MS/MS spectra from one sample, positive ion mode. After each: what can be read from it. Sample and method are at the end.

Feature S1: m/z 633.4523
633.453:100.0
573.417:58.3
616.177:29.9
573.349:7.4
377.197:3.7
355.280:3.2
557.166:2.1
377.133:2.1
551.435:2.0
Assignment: Ion formula probably C32H66NaO10+. Another ion of the same compound would help confirm this. Observed at 2.3 min.

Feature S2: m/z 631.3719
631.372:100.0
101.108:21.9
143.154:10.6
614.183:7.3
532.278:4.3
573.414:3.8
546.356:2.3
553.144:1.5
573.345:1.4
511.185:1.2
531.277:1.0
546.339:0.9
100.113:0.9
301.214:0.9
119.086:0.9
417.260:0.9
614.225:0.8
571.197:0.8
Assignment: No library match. No confident formula. By mass alone: 143.154 C8H19N2+, 101.108 C5H13N2+. Observed at 2.2 min.

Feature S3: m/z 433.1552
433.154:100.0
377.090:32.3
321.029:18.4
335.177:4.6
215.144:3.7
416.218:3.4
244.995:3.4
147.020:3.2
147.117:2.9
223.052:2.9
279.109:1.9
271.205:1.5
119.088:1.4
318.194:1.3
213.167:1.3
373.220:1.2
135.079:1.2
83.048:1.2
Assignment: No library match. No confident formula. Neutral losses: H3PO4 to 335.177. By mass alone: 147.117 C11H15+. Observed at 2.1 min.

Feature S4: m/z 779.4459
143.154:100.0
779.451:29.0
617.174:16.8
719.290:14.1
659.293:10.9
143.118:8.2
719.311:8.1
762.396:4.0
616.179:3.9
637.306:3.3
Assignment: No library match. No confident formula. By mass alone: 143.154 C8H19N2+, 143.118 C7H15N2O+. Observed at 2.7 min.

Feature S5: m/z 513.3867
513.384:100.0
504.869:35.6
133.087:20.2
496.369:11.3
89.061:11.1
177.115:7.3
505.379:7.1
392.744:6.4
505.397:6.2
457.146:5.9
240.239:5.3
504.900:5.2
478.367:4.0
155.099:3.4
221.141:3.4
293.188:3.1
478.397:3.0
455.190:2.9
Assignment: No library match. No confident formula. By mass alone: 133.087 C6H13O3+, 89.061 C4H9O2+. Observed at 2.9 min.

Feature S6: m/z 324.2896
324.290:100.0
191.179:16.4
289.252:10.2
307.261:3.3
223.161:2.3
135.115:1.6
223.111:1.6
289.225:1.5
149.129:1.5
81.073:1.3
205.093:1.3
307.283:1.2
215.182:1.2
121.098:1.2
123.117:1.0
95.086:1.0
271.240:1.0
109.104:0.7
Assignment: Ion formula C20H38NO2+; adduct and structure open. A better scan would help confirm this. Observed at 2.2 min.
Assigned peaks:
- 95.086 C7H11+
- 123.117 C9H15+
- 191.179 C14H23+
- 289.252 C20H33O+ (H2O + NH3 lost)
- 324.290 C20H38NO2+ precursor

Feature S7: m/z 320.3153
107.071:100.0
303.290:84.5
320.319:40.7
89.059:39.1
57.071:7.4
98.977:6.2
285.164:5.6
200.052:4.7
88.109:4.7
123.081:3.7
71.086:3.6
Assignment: [M+NH4]+ of C18H38O3; a weak lead is 2-(2-tetradecoxyethoxy)ethanol, CCCCCCCCCCCCCCOCCOCCO or something close to it. Observed at 2.8 min.
Assigned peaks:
- 57.071 C4H9+
- 107.071 C4H11O3+
- 303.290 C18H39O3+ (NH3 lost)
- 320.319 C18H42NO3+ precursor
Structure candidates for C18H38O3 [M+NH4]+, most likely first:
- 2-(2-tetradecoxyethoxy)ethanol, CCCCCCCCCCCCCCOCCOCCO (61%)
- not listed (39%)

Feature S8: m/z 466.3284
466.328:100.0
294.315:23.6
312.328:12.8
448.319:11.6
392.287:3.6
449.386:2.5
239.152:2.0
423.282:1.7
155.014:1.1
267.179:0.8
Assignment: Ion formula probably C23H49NO6P+. The call may need more than this one scan. Observed at 2.9 min.
Assigned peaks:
- 294.315 C20H40N+
- 448.319 C23H47NO5P+ (H2O lost)
- 466.328 C23H49NO6P+ precursor

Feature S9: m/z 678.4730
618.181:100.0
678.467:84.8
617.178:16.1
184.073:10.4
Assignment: Ion formula probably C35H69NO9P+. Some main peaks are unassigned, so the spectrum may be mixed. Observed at 2.9 min.

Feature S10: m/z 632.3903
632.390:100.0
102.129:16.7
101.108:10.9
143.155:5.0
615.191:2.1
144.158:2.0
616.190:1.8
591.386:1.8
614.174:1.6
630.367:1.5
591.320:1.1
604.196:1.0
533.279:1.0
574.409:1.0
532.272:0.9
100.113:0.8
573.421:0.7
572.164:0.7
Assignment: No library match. No confident formula. By mass alone: 143.155 C8H19N2+, 102.129 C6H16N+, 101.108 C5H13N2+. Observed at 2.2 min.

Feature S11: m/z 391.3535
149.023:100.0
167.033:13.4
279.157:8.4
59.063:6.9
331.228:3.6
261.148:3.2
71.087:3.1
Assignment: Ion formula probably C21H47N2O4+. Another ion of the same compound would help confirm this. Observed at 2.2 min.

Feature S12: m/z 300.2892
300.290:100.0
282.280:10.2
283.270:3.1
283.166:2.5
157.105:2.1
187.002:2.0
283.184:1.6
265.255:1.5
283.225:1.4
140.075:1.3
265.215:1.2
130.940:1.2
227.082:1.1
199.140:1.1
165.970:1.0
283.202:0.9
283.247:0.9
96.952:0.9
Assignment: Likely formula C18H37NO2 ([M+H]+, ion C18H38NO2+). Observed at 2.5 min.

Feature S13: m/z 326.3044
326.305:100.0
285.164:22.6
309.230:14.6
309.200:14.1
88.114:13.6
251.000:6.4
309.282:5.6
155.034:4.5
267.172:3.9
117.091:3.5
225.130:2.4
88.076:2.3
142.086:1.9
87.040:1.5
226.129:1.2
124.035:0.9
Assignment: Ion formula probably C20H40NO2+. Observed at 2.7 min.

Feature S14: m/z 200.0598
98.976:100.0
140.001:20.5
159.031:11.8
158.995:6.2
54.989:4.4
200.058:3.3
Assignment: Probably not a sample metabolite as such: calcium adduct ion, CaC7H14NO3+. Observed at 3.0 min.

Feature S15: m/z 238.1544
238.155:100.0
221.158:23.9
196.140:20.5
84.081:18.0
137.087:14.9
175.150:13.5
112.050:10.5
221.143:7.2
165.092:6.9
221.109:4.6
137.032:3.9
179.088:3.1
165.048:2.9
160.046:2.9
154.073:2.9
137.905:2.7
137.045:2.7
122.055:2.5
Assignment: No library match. No confident formula. By mass alone: 112.050 C4H6N3O+, 84.081 C5H10N+. Observed at 3.0 min.

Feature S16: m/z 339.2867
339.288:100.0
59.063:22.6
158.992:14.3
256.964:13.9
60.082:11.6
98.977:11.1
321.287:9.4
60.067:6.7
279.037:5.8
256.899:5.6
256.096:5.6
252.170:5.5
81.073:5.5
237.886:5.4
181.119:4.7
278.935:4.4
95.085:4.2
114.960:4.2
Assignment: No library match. No confident formula. By mass alone: 95.085 C7H11+, 60.082 C3H10N+. Observed at 2.9 min.

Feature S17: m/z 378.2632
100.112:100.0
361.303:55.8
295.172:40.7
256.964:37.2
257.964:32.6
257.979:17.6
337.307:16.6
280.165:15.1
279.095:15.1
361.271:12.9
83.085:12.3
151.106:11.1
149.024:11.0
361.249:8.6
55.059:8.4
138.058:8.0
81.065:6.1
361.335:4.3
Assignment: Ion formula probably C22H36NO4+. Observed at 2.9 min.

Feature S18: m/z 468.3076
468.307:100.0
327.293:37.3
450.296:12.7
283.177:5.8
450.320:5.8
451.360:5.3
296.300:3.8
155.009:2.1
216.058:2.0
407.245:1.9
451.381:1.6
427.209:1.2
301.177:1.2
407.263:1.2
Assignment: Ion formula C22H47NO7P+; adduct and structure open. A better scan would help confirm this. Observed at 2.2 min.

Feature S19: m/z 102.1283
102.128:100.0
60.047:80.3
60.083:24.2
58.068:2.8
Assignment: Ion formula probably C6H16N+. Observed at 2.7 min.

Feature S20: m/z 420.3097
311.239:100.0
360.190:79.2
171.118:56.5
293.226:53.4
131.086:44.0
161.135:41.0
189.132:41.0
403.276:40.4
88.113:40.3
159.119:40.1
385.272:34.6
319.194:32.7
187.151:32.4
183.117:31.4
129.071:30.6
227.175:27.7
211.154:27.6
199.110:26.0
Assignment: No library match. No confident formula. Neutral losses: H2O + NH3 to 385.272. By mass alone: 171.118 C13H15+, 131.086 C10H11+, 88.113 C5H14N+. Observed at 2.2 min.

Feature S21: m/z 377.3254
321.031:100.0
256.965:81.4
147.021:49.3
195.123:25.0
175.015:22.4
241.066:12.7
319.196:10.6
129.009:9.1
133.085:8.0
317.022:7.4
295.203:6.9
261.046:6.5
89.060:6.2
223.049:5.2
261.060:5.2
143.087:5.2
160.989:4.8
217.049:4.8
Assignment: Ion formula probably C21H45O5+. Observed at 2.2 min.

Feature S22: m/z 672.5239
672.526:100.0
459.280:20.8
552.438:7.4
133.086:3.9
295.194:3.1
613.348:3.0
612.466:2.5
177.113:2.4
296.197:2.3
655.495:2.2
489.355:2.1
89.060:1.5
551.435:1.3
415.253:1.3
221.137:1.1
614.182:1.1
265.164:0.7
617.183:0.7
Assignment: Likely formula C34H70O11 ([M+NH4]+, ion C34H74NO11+). Likely class: Organooxygen compounds. Observed at 2.2 min.
Assigned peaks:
- 89.060 C4H9O2+
- 133.086 C6H13O3+
- 177.113 C8H17O4+
- 221.137 C10H21O5+
- 295.194 C20H25NO+•
- 296.197 C17H28O4+•
- 415.253 C18H39O10+
- 459.280 C20H43O11+
- 552.438 C33H60O6+•
- 612.466 C31H66NO10+ (C3H8O lost)
- 672.526 C34H74NO11+ precursor
Structure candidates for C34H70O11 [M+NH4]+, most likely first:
- CCCCCCCCCCCCCCOCCOCCOCCOCCOCCOCCOCCOCCOCCOCCO (35%)
- CCCCCCCCCCCCC(C)OCCOCCOCCOCCOCCOCCOCCOCCOCCOCCO (in silico) (5%)
- not listed (60%)

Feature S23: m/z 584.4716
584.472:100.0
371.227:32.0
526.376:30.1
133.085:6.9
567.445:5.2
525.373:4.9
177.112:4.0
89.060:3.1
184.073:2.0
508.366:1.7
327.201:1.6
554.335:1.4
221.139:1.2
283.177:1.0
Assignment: [M+NH4]+ of C30H62O9; a weak lead is CCCCCCCCCCCCCCOCCOCCOCCOCCOCCOCCOCCOCCO or something close to it. Likely class: Organooxygen compounds. Observed at 2.3 min.
Assigned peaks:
- 89.060 C4H9O2+
- 133.085 C6H13O3+
- 177.112 C8H17O4+
- 327.201 C14H31O8+
- 371.227 C16H35O9+
- 567.445 C30H63O9+ (NH3 lost)
- 584.472 C30H66NO9+ precursor
Structure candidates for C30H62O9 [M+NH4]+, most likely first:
- CCCCCCCCCCCCCCOCCOCCOCCOCCOCCOCCOCCOCCO (39%)
- CCCCCCCCCCCCC(C)OCCOCCOCCOCCOCCOCCOCCOCCO (in silico) (5%)
- not listed (56%)

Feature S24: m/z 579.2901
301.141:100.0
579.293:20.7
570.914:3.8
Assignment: Ion formula probably C32H44NaO8+. Observed at 2.8 min.
Assigned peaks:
- 301.141 C16H22NaO4+
- 579.293 C32H44NaO8+ precursor

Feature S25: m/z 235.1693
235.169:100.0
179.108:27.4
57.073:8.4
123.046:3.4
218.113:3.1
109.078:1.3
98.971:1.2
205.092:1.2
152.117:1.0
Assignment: Tentatively 3,5-Ditert-butyl-4-hydroxybenzaldehyde, CC(C)(C)c1cc(C=O)cc(C(C)(C)C)c1O (C15H22O2, [M+H]+). The call may need more than this one scan. Observed at 2.9 min.
Assigned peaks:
- 179.108 C11H15O2+ (C4H8 lost)
- 235.169 C15H23O2+ precursor
Structure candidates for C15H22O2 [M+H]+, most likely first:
- 3,5-Ditert-butyl-4-hydroxybenzaldehyde, CC(C)(C)c1cc(C=O)cc(C(C)(C)C)c1O (57%)
- 3,5-Di-tert-butylsalicylaldehyde, CC(C)(C)c1cc(C=O)c(O)c(C(C)(C)C)c1 (4%)
- not listed (39%)

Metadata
Run details: run type: pooled QC; method: QTOF positive mode
Title: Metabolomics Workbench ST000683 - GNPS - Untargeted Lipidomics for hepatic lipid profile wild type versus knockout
